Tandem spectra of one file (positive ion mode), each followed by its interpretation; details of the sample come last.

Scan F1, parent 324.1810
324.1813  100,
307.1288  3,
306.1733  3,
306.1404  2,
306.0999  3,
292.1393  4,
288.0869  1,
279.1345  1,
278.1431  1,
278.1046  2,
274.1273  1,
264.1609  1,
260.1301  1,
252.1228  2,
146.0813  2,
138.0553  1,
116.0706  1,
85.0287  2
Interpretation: Tentative composition C17H26NO5+. This scan alone may not settle the call. It comes off at 2.0 min.

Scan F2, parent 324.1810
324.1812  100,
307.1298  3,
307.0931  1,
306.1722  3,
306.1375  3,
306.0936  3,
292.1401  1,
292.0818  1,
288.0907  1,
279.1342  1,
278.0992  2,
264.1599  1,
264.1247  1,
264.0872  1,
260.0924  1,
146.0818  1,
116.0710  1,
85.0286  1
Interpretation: Tentative composition C17H26NO5+. This scan alone may not settle the call. It comes off at 2.1 min.

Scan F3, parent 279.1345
279.1357  100 C14H19N2O4+ (precursor),
262.1082  2 C14H16NO4+ loss of NH3,
261.1234  18 C14H17N2O3+ loss of H2O,
261.0876  2,
243.1133  3 C14H15N2O2+ loss of 2 H2O,
235.1445  2 C13H19N2O2+ loss of CO2,
233.1297  4 C13H17N2O2+ loss of CH2O2,
219.1144  2,
219.0574  15,
217.1340  2 C13H17N2O+ loss of CH2O3,
215.1182  2 C13H15N2O+ loss of CH2O2 + H2O,
181.0539  2,
152.0709  2 C8H10NO2+,
149.0237  2 C8H5O3+,
136.0761  2 C8H10NO+,
123.0798  2 C8H11O+,
112.0756  1 C6H10NO+,
95.0494  1 C6H7O+
Interpretation: Composition C14H19N2O4+; not identified further. This scan alone may not settle the call. (p = 0.91). It comes off at 2.1 min.

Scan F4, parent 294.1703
294.1711  100 C16H24NO4+ (precursor),
277.1194  2,
276.1636  3,
276.1262  2,
276.0823  2,
262.1285  2,
258.1146  1,
249.1245  1,
248.1659  1,
248.1301  1,
248.0919  1,
208.0607  1 C10H10NO4+ loss of C6H14,
204.1028  1 C12H14NO2+ loss of C4H10O2,
152.0708  1 C8H10NO2+,
141.0550  1 C7H9O3+,
113.0599  1 C6H9O2+,
111.0445  1 C6H7O2+,
86.0603  1 C4H8NO+
Interpretation: Tentative composition C16H24NO4+. (p = 0.72). It comes off at 2.2 min.

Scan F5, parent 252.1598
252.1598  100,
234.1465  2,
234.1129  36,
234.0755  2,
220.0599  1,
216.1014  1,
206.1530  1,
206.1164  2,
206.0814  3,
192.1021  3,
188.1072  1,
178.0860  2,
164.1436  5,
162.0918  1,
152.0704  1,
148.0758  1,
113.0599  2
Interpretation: Tentative composition C14H22NO3+. It comes off at 2.1 min.

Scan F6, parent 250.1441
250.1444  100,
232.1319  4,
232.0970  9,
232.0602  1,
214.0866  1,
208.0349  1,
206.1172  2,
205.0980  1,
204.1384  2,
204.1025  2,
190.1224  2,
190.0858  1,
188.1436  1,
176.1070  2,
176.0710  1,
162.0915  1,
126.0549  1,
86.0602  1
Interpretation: Composition C14H20NO3+; not identified further. It comes off at 2.2 min.

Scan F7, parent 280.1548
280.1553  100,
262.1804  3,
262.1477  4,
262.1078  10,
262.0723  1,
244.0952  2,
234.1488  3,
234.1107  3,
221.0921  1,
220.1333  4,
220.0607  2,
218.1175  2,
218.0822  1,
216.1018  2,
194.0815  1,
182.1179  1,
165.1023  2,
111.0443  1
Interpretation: Tentative composition C15H22NO4+. It comes off at 2.1 min.

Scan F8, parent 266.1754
266.1754  100 C15H24NO3+ (precursor),
249.1235  1,
248.1650  2 C15H22NO2+ loss of H2O,
248.1299  3,
248.0913  7,
222.1137  2 C12H16NO3+ loss of C3H8,
220.1333  2 C13H18NO2+ loss of C2H6O,
220.0977  2,
206.1178  2 C12H16NO2+ loss of C3H8O,
204.1021  2 C12H14NO2+ loss of C3H10O,
202.0863  2,
199.0602  1,
176.1070  1 C11H14NO+ loss of C4H10O2,
164.1437  4 C11H18N+,
162.0915  1 C10H12NO+,
162.0775  2,
138.1276  1 C9H16N+,
127.0391  5 C6H7O3+
Interpretation: Composition C15H24NO3+; not identified further. (p = 0.97). It comes off at 2.2 min.

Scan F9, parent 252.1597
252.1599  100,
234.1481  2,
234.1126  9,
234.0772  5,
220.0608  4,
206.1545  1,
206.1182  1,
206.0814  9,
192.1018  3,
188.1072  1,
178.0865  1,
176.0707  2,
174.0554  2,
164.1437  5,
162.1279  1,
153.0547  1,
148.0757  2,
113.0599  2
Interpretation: Tentative composition C14H22NO3+. It comes off at 2.0 min.

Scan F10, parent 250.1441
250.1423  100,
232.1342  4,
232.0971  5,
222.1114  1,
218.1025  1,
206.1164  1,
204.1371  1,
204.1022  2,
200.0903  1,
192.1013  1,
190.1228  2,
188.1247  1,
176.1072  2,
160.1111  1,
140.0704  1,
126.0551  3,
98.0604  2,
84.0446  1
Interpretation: Losses from the precursor: H2O to 232.1342, C2H6O to 204.1022, C2H4O2 to 190.1228. By mass alone: 140.0704 C7H10NO2+, 126.0551 C6H8NO2+, 98.0604 C5H8NO+, 84.0446 C4H6NO+. Commonly read as 84.0446 (glutamate or glutamine fragment), though other structures fit. It comes off at 2.0 min.

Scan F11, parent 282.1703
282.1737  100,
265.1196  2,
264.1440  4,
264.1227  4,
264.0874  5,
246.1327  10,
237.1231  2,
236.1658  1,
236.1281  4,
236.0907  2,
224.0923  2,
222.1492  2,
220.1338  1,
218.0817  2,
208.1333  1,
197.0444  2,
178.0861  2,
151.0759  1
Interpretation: Losses from the precursor: CH2O2 to 236.1658, C2H6O to 236.1281, C2H4O2 to 222.1492. By mass alone: 151.0759 C9H11O2+. It comes off at 2.2 min.

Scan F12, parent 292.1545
292.1556  100 C16H22NO4+ (precursor),
275.1404  1,
274.1473  4,
274.1085  2,
256.1331  1 C16H18NO2+ loss of 2 H2O,
246.1493  1 C15H20NO2+ loss of CH2O2,
246.1124  1 C14H16NO3+ loss of C2H6O,
232.1342  1 C14H18NO2+ loss of C2H4O2,
228.1025  1 C14H14NO2+ loss of C2H8O2,
211.0599  1,
140.0706  1 C7H10NO2+,
130.0862  1 C6H12NO2+,
126.0550  1 C6H8NO2+,
122.0605  1 C7H8NO+,
115.0393  1 C5H7O3+,
111.0442  1 C6H7O2+,
109.0651  1 C7H9O+,
95.0492  1 C6H7O+
Interpretation: Composition C16H22NO4+; not identified further. (p = 0.90). It comes off at 2.0 min.

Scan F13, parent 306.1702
306.1708  100 C17H24NO4+ (precursor),
288.1252  2,
288.0908  1,
274.1280  2,
261.1247  1,
253.1064  1,
225.0767  1,
195.0655  3 C10H11O4+,
181.0500  2 C9H9O4+,
139.0393  2 C7H7O3+,
138.0918  2 C8H12NO+,
138.0553  1 C7H8NO2+,
130.0865  6 C6H12NO2+,
121.0287  2 C7H5O2+,
109.0652  2 C7H9O+,
98.0603  1 C5H8NO+,
88.0757  2 C4H10NO+,
87.0444  3 C4H7O2+
Interpretation: C17H24NO4+; most likely C17H23NO4 as [M+H]+. No structure assigned. This scan alone may not settle the call. (p = 0.81). It comes off at 2.2 min.
Ranked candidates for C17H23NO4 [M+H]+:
  COC1CC=C2CCN3CCCC4(O)COC(=O)C=C4C23C1 0.12
  something else 0.88

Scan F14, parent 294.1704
294.1710  100 C16H24NO4+ (precursor),
277.1183  2,
276.1610  1,
276.1232  2,
276.0879  2,
262.1299  1,
248.1299  1,
248.0928  1,
244.1190  1,
234.1486  2 C14H20NO2+ loss of C2H4O2,
232.1341  1 C14H18NO2+ loss of C2H6O2,
206.0814  1 C11H12NO3+ loss of C5H12O,
152.0708  1 C8H10NO2+,
126.0549  1 C6H8NO2+,
113.0601  1 C6H9O2+,
111.0439  1 C6H7O2+,
110.0604  1 C6H8NO+,
83.0495  1 C5H7O+
Interpretation: Tentative composition C16H24NO4+. (p = 0.68). It comes off at 2.1 min.

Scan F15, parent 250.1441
250.1428  100 C14H20NO3+ (precursor),
232.1335  4 C14H18NO2+ loss of H2O,
232.0971  5,
218.1013  1,
214.1212  1,
206.1178  1 C12H16NO2+ loss of C2H4O,
204.1387  1 C13H18NO+ loss of CH2O2,
204.1015  1 C12H14NO2+ loss of C2H6O,
200.0908  1,
190.1223  2 C12H16NO+ loss of C2H4O2,
190.0859  1 C11H12NO2+ loss of C3H8O,
178.0854  1,
176.1067  2 C11H14NO+ loss of C3H6O2,
160.1111  1,
140.0699  1 C7H10NO2+,
128.0700  1 C6H10NO2+,
111.0438  1 C6H7O2+,
98.0601  1 C5H8NO+
Interpretation: Composition C14H20NO3+; not identified further. (p = 0.95). It comes off at 2.1 min.

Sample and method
Source given for the study: environmental samples
MS platform: Q Exactive
Study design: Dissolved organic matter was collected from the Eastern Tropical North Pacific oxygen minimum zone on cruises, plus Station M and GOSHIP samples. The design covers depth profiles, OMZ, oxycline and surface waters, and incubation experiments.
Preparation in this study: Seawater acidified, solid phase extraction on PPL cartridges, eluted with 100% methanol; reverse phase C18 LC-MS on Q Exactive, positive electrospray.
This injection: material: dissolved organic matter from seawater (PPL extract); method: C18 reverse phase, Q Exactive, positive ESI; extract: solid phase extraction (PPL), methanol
Study: Lab ETNP 2017 and 2018
